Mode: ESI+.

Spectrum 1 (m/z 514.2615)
60.0814 <2>
85.0287 <10> (C4H5O2+)
95.0857 <1>
130.0864 <4>
141.0184 <6> (C6H5O4+)
144.1021 <2>
149.0964 <2>
151.1122 <1>
165.0914 <100> (C10H13O2+)
166.0947 <3>
177.0913 <2>
187.1121 <2>
205.1230 <2>
285.1853 <2>
303.1953 <23>
304.1996 <1>
321.2061 <10> (C19H29O4+ (loss of C4H12NNaO6))
447.3481 <2>
Result: Best ion formula, uncertain: C23H41NNaO10+. Another ion of the same compound would help confirm this. tR 228 s.

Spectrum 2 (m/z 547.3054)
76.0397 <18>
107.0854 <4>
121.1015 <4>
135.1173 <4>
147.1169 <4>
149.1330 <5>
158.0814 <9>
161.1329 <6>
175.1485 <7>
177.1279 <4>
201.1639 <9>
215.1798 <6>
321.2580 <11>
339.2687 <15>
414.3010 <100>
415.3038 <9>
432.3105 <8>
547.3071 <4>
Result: Composition C26H47N2O8S+; not identified further. tR 229 s.

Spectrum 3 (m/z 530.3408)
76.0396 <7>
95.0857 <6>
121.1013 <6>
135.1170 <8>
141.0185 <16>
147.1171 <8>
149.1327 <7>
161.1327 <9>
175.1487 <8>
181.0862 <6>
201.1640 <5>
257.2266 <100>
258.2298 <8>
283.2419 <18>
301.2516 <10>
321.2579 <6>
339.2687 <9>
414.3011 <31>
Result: Ranked ion formulas (unconfirmed): C30H48N3O3S+ 0.13. Fragments with one fitting formula: 161.1327 C12H17+, 149.1327 C11H17+, 147.1171 C11H15+, 135.1170 C10H15+, 121.1013 C9H13+, 95.0857 C7H11+, 76.0396 C2H6NO2+. tR 229 s.

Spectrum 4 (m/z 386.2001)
69.0703 <32> (C5H9+)
70.0655 <9> (C4H8N+)
81.0702 <8> (C6H9+)
85.0287 <11> (C4H5O2+)
88.0395 <18> (C3H6NO2+)
95.0857 <7> (C7H11+)
97.0109 <9> (C5H5S+)
114.0552 <46> (C5H8NO2+)
116.0708 <9> (C5H10NO2+)
123.0265 <11> (C7H7S+)
140.0344 <8> (C6H6NO3+)
142.0502 <20> (C6H8NO3+)
158.0451 <10> (C6H8NO4+)
160.0608 <100> (C6H10NO4+)
262.1624 <12> (C16H24NS+ (loss of C3H8O5))
308.1678 <30> (C17H26NO2S+ (loss of C2H6O3))
322.1837 <30> (C18H28NO2S+ (loss of CH2O2 + H2O))
368.1897 <14> (C19H30NO4S+ (loss of H2O))
Result: Best ion formula, uncertain: C19H32NO5S+. tR 230 s.

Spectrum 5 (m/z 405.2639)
81.0702 <9> (C6H9+)
95.0859 <9> (C7H11+)
97.0650 <42> (C6H9O+)
99.0442 <9> (C5H7O2+)
145.1015 <9> (C11H13+)
183.1171 <10> (C14H15+)
209.1330 <47> (C16H17+ (loss of C8H20O5))
227.1437 <19> (C16H19O+ (loss of C8H18O4))
241.1590 <14> (C17H21O+ (loss of C7H16O4))
268.1823 <21> (C19H24O+•)
293.1901 <10> (C21H25O+ (loss of C3H12O4))
311.2004 <11> (C21H27O2+ (loss of C3H10O3))
333.2217 <32> (C24H29O+ (loss of H8O4))
351.2325 <47> (C24H31O2+ (loss of 3 H2O))
369.2433 <100> (C24H33O3+ (loss of 2 H2O))
370.2464 <9>
387.2539 <11> (C24H35O4+ (loss of H2O))
405.2646 <79> (C24H37O5+ precursor)
Result: Tentatively 7alpha,12alpha-dihydroxy-3-oxochol-4-en-24-oate, CC(CCC(=O)O)C1CCC2C3C(O)CC4=CC(=O)CCC4(C)C3CC(O)C12C or a related isomer (C24H36O5, [M+H]+). Class: Steroids and steroid derivatives. tR 230 s.
Candidates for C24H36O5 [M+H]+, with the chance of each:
  7alpha,12alpha-dihydroxy-3-oxochol-4-en-24-oate, CC(CCC(=O)O)C1CCC2C3C(O)CC4=CC(=O)CCC4(C)C3CC(O)C12C (36%)
  3alpha,12alpha-Dihydroxy-6-oxo-5beta-chol-7-en-24-oic Acid, CC(CCC(=O)O)C1CCC2C3=CC(=O)C4CC(O)CCC4(C)C3CC(O)C21C (12%)
  not listed (52%)

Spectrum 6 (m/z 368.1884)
67.0546 <13> (C5H7+)
69.0703 <40> (C5H9+)
81.0698 <19> (C6H9+)
88.0395 <19> (C3H6NO2+)
91.0544 <15> (C7H7+)
93.0700 <12> (C7H9+)
95.0856 <17> (C7H11+)
105.0701 <15> (C8H9+)
107.0857 <12> (C8H11+)
109.1012 <12> (C8H13+)
114.0549 <35> (C5H8NO2+)
131.0859 <12> (C10H11+)
142.0500 <16> (C6H8NO3+)
160.0608 <100> (C6H10NO4+)
262.1616 <25> (C16H24NS+ (loss of C3H6O4))
308.1677 <47> (C17H26NO2S+ (loss of C2H4O2))
322.1837 <54> (C18H28NO2S+ (loss of CH2O2))
368.1858 <26> (C19H30NO4S+ precursor)
Result: C19H30NO4S+; most likely C19H29NO4S as [M+H]+. No structure assigned. tR 231 s.

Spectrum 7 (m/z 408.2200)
67.0546 <5> (C5H7+)
69.0339 <9> (C4H5O+)
81.0701 <30> (C6H9+)
83.0494 <5> (C5H7O+)
85.0286 <4> (C4H5O2+)
95.0857 <29> (C7H11+)
97.0649 <5> (C6H9O+)
137.1326 <62> (C10H17+)
155.1432 <100> (C10H19O+)
161.1328 <7> (C12H17+)
197.1526 <5>
209.1173 <18> (C12H17O3+ (loss of C6H17NO6))
215.0821 <5>
215.1645 <33> (C12H23O3+ (loss of C6H11NO6))
319.2415 <7>
337.2536 <13>
354.2802 <21>
367.1389 <5>
Result: C18H34NO9+; most likely C18H30O9 as [M+NH4]+. No structure assigned. tR 231 s.

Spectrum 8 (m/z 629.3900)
107.0856 <10> (C8H11+)
109.1013 <21> (C8H13+)
127.1118 <23> (C8H15O+)
141.0181 <9> (C6H5O4+)
143.1069 <11> (C8H15O2+)
145.1013 <12> (C11H13+)
159.1170 <10> (C12H15+)
201.1639 <9> (C15H21+)
213.1640 <12> (C16H21+)
227.1796 <10> (C17H23+)
253.1952 <26> (C19H25+)
281.2260 <9> (C21H29+)
363.3051 <27>
381.3157 <100>
382.3186 <11>
399.3262 <77> (C27H43O2+)
400.3296 <10>
417.3366 <16> (C27H45O3+)
Result: C33H57O11+; most likely C33H56O11 as [M+H]+. No structure assigned. Class: Steroids and steroid derivatives. tR 232 s.

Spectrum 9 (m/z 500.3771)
57.0341 <6> (C3H5O+)
59.0497 <100> (C3H7O+)
60.0530 <1>
99.0805 <2>
101.0963 <1>
115.0753 <3>
117.0911 <36> (C6H13O2+)
151.0755 <5> (C9H11O2+)
175.1332 <13> (C9H19O3+)
233.1752 <4> (C12H25O4+)
281.1062 <2>
289.1802 <2>
289.2163 <1>
299.1165 <1>
306.2070 <1>
324.2176 <2>
447.3472 <4>
483.3545 <1>
Result: Likely PPG (8), CC(O)COC(C)COC(C)COC(C)COC(C)COC(C)COC(C)COC(C)CO (C24H50O9, [M+NH4]+). Class: Organooxygen compounds. tR 232 s.
Candidates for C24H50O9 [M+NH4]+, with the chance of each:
  PPG (8), CC(O)COC(C)COC(C)COC(C)COC(C)COC(C)COC(C)COC(C)CO (72%)
  CC(O)COC(C)COC(C)COC(C)COCC(C)OCC(C)OCC(C)OCC(C)O (6%)
  not listed (22%)

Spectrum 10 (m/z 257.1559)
55.0548 <26> (C4H7+)
61.0111 <24> (C2H5S+ (loss of C12H20O2))
67.0546 <25> (C5H7+ (loss of C9H18O2S))
69.0703 <100> (C5H9+ (loss of C9H16O2S))
81.0701 <69> (C6H9+ (loss of C8H16O2S))
83.0857 <21> (C6H11+ (loss of C8H14O2S))
85.0108 <23> (C4H5S+ (loss of C10H20O2))
93.0701 <18> (C7H9+ (loss of C7H16O2S))
95.0856 <83> (C7H11+ (loss of C7H14O2S))
109.1013 <18> (C8H13+ (loss of C6H12O2S))
119.0857 <26> (C9H11+ (loss of C5H14O2S))
127.0213 <27> (C6H7OS+ (loss of C8H18O))
135.1169 <22> (C10H15+ (loss of C4H10O2S))
137.1327 <27> (C10H17+ (loss of C4H8O2S))
145.0319 <20> (C6H9O2S+ (loss of C8H16))
161.1327 <40> (C12H17+ (loss of C2H8O2S))
169.1048 <87> (C10H17S+ (loss of C4H8O2))
210.0997 <24>
Result: Best ion formula, uncertain: C14H25O2S+. tR 233 s.

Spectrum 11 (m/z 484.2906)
81.0701 <3>
121.1012 <3>
135.1168 <5> (C10H15+)
141.0183 <24> (C6H5O4+)
145.1012 <8> (C11H13+)
147.1169 <6> (C11H15+)
159.0289 <3>
159.1170 <5> (C12H15+)
161.1327 <3>
173.1326 <6> (C13H17+)
199.1481 <8> (C15H19+)
215.1797 <11> (C16H23+)
255.2107 <100> (C19H27+)
256.2141 <9>
273.2211 <58> (C19H29O+)
274.2244 <5>
291.2314 <16> (C19H31O2+ (loss of C6H11NO6))
431.2430 <5> (C25H35O6+ (loss of 2 H2O + NH3))
Result: [M+NH4]+ of C25H38O8; probably Androsterone glucuronide, CC12CCC3C(CCC4CC(OC5OC(C(=O)O)C(O)C(O)C5O)CCC43C)C1CCC2=O or a near isomer. Class: Steroids and steroid derivatives. tR 234 s.
Candidates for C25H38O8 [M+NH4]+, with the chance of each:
  Androsterone glucuronide, CC12CCC3C(CCC4CC(OC5OC(C(=O)O)C(O)C(O)C5O)CCC43C)C1CCC2=O (75%)
  5alpha-dihydrotestosterone 17-O-(beta-glucuronate), CC12CCC(=O)CC1CCC1C2CCC2(C)C(OC3OC(C(=O)O)C(O)C(O)C3O)CCC12 (5%)
  not listed (20%)

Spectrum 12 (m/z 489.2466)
95.0856 <2>
121.1013 <2>
133.1009 <2>
135.1167 <3>
157.0112 <4> (C4H6NaO5+)
163.0003 <17> (C6H4NaO4+)
181.0110 <7> (C6H6NaO5+)
199.0214 <100> (C6H8NaO6+)
200.0249 <4>
209.1178 <4>
217.0322 <8> (C6H10NaO7+)
249.1957 <2>
255.2105 <3>
313.1032 <4>
313.2132 <41> (C19H30NaO2+ (loss of C6H8O6))
314.2158 <4>
331.2237 <7> (C19H32NaO3+ (loss of C6H6O5))
489.2455 <34> (C25H38NaO8+ precursor)
Result: [M+Na]+ of C25H38O8; probably Androsterone glucuronide, CC12CCC3C(CCC4CC(OC5OC(C(=O)O)C(O)C(O)C5O)CCC43C)C1CCC2=O or a near isomer. tR 235 s.
Candidates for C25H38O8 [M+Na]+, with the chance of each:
  Androsterone glucuronide, CC12CCC3C(CCC4CC(OC5OC(C(=O)O)C(O)C(O)C5O)CCC43C)C1CCC2=O (88%)
  5alpha-dihydrotestosterone 17-O-(beta-glucuronate), CC12CCC(=O)CC1CCC1C2CCC2(C)C(OC3OC(C(=O)O)C(O)C(O)C3O)CCC12 (5%)
  not listed (7%)

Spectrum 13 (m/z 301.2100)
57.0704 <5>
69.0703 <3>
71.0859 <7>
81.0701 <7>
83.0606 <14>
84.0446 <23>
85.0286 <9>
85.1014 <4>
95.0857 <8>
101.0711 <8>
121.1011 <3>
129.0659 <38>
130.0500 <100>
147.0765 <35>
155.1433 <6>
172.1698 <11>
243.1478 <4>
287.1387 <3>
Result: Fragments with one fitting formula: 101.0711 C4H9N2O+, 95.0857 C7H11+, 85.0286 C4H5O2+, 84.0446 C4H6NO+, 83.0606 C4H7N2+, 81.0701 C6H9+, 71.0859 C5H11+, 57.0704 C4H9+. Commonly read as 84.0446 (glutamate or glutamine fragment), though other structures fit. tR 235 s.

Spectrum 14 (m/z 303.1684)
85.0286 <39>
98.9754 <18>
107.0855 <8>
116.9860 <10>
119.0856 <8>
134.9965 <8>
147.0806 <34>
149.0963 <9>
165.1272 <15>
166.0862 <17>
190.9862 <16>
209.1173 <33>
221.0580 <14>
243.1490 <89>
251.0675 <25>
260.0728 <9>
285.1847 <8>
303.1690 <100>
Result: Fragments with one fitting formula: 119.0856 C9H11+, 107.0855 C8H11+, 85.0286 C4H5O2+. tR 237 s.

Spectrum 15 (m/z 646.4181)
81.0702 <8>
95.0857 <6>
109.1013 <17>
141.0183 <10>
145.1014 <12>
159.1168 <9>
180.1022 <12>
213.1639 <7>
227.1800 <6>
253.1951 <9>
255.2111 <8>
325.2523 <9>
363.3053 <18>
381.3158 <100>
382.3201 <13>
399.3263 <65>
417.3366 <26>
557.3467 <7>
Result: C33H60NO11+; most likely C33H56O11 as [M+NH4]+. No structure assigned. tR 238 s.

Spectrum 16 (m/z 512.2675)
76.0396 <100> (C2H6NO2+)
81.0702 <12> (C6H9+)
85.0650 <20> (C5H9O+)
95.0857 <8> (C7H11+)
109.1014 <7> (C8H13+)
131.0705 <26> (C6H11O3+)
133.1012 <14> (C10H13+)
135.1168 <9> (C10H15+)
145.1013 <11> (C11H13+)
147.1171 <10> (C11H15+)
157.1017 <10> (C12H13+)
159.1169 <10> (C12H15+)
161.1326 <11> (C12H17+)
211.1483 <9> (C16H19+)
319.2271 <11> (C20H31O3+ (loss of C6H11NO4S))
321.2575 <18> (C24H33+ (loss of C2H9NO7S))
339.2688 <16> (C24H35O+ (loss of C2H7NO6S))
414.3002 <7> (C26H40NO3+ (loss of H2O4S))
Result: C26H42NO7S+; most likely C26H41NO7S as [M+H]+. No structure assigned. tR 238 s.
Candidates, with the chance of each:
  CC(CCC(=O)NCC(=O)O)C1CCC2C3CC=C4CC(OS(=O)(=O)O)CCC4(C)C3CCC12C as [M+H]+ (27%)
  CC(CCC(=O)NCC(=O)O)C1CCC2C3C(O)CC4CC(OS(=O)(=O)O)CCC4(C)C3CCC12C as [M+H-H2O]+ (5%)
  not listed (68%)

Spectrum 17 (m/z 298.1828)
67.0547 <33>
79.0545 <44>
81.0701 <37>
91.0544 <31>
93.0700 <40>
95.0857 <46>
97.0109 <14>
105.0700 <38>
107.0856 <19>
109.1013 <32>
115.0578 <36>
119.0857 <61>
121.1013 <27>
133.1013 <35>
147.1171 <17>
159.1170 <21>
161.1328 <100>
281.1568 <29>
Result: Ranked ion formulas (unconfirmed): C16H28NO2S+ 0.84. Assuming C16H28NO2S+: fragments: 281.1568 C16H25O2S+, 161.1328 C12H17+, 159.1170 C12H15+, 147.1171 C11H15+, 133.1013 C10H13+, 121.1013 C9H13+, 119.0857 C9H11+, 115.0578 C6H11S+, 109.1013 C8H13+, 107.0856 C8H11+, 105.0700 C8H9+, 97.0109 C5H5S+, 95.0857 C7H11+, 93.0700 C7H9+, 91.0544 C7H7+, 81.0701 C6H9+, 79.0545 C6H7+, 67.0547 C5H7+. Neutral losses: NH3 to 281.1568. tR 239 s.

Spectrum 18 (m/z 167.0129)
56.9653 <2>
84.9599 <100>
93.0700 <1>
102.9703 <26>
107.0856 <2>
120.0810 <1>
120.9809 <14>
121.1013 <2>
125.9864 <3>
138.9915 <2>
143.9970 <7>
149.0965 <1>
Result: Likely inorganic or metal-containing ion. tR 240 s.

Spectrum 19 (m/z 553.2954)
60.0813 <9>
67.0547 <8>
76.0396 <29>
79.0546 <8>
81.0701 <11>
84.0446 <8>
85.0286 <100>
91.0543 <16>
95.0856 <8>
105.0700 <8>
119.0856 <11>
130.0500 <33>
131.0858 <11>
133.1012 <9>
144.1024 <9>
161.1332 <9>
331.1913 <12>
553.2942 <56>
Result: Ranked ion formulas (unconfirmed): C28H45N2O7S+ 0.16. Fragments with one fitting formula: 161.1332 C12H17+, 144.1024 C7H14NO2+, 133.1012 C10H13+, 131.0858 C10H11+, 130.0500 C5H8NO3+, 119.0856 C9H11+, 105.0700 C8H9+, 95.0856 C7H11+, 91.0543 C7H7+, 85.0286 C4H5O2+, 84.0446 C4H6NO+, 81.0701 C6H9+, 79.0546 C6H7+, 76.0396 C2H6NO2+, 67.0547 C5H7+, 60.0813 C3H10N+. Commonly read as 91.0543 (benzyl or tropylium), 85.0286 (the acylcarnitine marker), though other structures fit. tR 241 s.

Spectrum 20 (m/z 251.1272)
57.0704 <5> (C4H9+ (loss of C10H10O4))
59.0497 <6> (C3H7O+ (loss of C11H12O3))
79.0546 <4>
81.0701 <7> (C6H9+ (loss of C8H10O4))
91.0545 <4> (C7H7+ (loss of C7H12O4))
93.0701 <6> (C7H9+ (loss of C7H10O4))
95.0855 <5> (C7H11+ (loss of C7H8O4))
109.1012 <4> (C8H13+ (loss of C6H6O4))
139.0392 <5> (C7H7O3+ (loss of C7H12O))
149.0599 <4>
153.0546 <8> (C8H9O3+ (loss of C6H10O))
191.1070 <4> (C12H15O2+ (loss of C2H4O2))
205.1229 <5> (C13H17O2+ (loss of CH2O2))
209.1174 <100> (C12H17O3+ (loss of C2H2O))
210.1210 <5>
233.1176 <5> (C14H17O3+ (loss of H2O))
233.1544 <4>
251.1253 <15> (C14H19O4+ precursor)
Result: Best ion formula, uncertain: C14H19O4+. Possibly formed in the source. tR 242 s.

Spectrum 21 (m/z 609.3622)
81.0700 <11> (C6H9+)
95.0858 <10> (C7H11+)
97.0649 <36> (C6H9O+)
107.0857 <8> (C8H11+)
109.0649 <7> (C7H9O+)
109.1013 <13> (C8H13+)
135.1169 <7> (C10H15+)
141.0184 <25> (C6H5O4+)
147.1170 <7> (C11H15+)
149.0963 <8> (C10H13O+)
157.1014 <7> (C12H13+)
159.1167 <8> (C12H15+)
177.1273 <21> (C12H17O+)
379.2990 <15> (C27H39O+)
397.3105 <43> (C27H41O2+)
415.3212 <76> (C27H43O3+ (loss of C6H10O7))
433.3317 <100> (C27H45O4+ (loss of C6H8O6))
434.3357 <13>
Result: C33H53O10+; most likely C33H52O10 as [M+H]+. No structure assigned. tR 242 s.

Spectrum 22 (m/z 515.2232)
76.0396 <27>
81.0701 <6> (C6H9+)
85.0651 <3>
95.0855 <3>
107.0857 <3>
119.0858 <2>
121.1014 <3>
135.1169 <6> (C10H15+)
147.1169 <6> (C11H15+)
151.0757 <10> (C9H11O2+)
162.1129 <27>
162.9999 <10> (C6H4NaO4+)
199.0213 <28> (C6H8NaO6+)
217.0322 <76> (C6H10NaO7+)
303.1937 <6> (C17H28NaO3+)
303.2288 <2>
339.1935 <55> (C20H28NaO3+ (loss of C6H8O6))
515.2253 <100> (C26H36NaO9+ precursor)
Result: C26H36NaO9+; most likely C26H36O9 as [M+Na]+. No structure assigned. This scan alone may not settle the call. tR 243 s.

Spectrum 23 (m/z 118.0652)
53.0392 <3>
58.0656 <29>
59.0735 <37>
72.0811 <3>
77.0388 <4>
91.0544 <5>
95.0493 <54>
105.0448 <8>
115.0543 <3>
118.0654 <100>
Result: Composition C8H8N+; not identified further. tR 244 s.

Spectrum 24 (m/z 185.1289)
81.0702 <2>
83.0857 <13> (C6H11+ (loss of C3H6N2O2))
84.9599 <18>
98.0601 <6> (C5H8NO+ (loss of C4H9NO))
100.0757 <8> (C5H10NO+ (loss of C4H7NO))
102.9703 <5>
109.0649 <7> (C7H9O+ (loss of C2H8N2O))
111.0805 <2>
117.9799 <1>
120.9809 <2>
121.1014 <1>
125.1075 <25> (C7H13N2+ (loss of C2H4O2))
126.0915 <100> (C7H12NO+ (loss of C2H5NO))
127.0947 <2>
143.1181 <13> (C7H15N2O+ (loss of C2H2O))
143.9969 <4>
162.0075 <4>
185.1287 <20> (C9H17N2O2+ precursor)
Result: C9H17N2O2+; most likely C9H16N2O2 as [M+H]+. No structure assigned. tR 245 s.
Candidates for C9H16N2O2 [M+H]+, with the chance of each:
  N-[3-(2-oxopyrrolidin-1-yl)propyl]acetamide, CC(=O)NCCCN1CCCC1=O (34%)
  not listed (66%)

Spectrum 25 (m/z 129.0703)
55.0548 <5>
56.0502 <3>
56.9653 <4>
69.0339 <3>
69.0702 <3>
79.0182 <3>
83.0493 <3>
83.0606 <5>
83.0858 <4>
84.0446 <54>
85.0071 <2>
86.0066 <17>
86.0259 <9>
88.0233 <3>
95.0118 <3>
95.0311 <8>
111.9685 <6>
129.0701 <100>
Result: Best ion formula, uncertain: C10H9+. tR 245 s.

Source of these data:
Organism or sample type: Homo sapiens
Instrument: Q Exactive
This injection: material: urine; clinical group: healthy; extract: methanol; method: C18 positive ESI, Q Exactive
Dataset: Amerindians UrbanizationGradient
MassIVE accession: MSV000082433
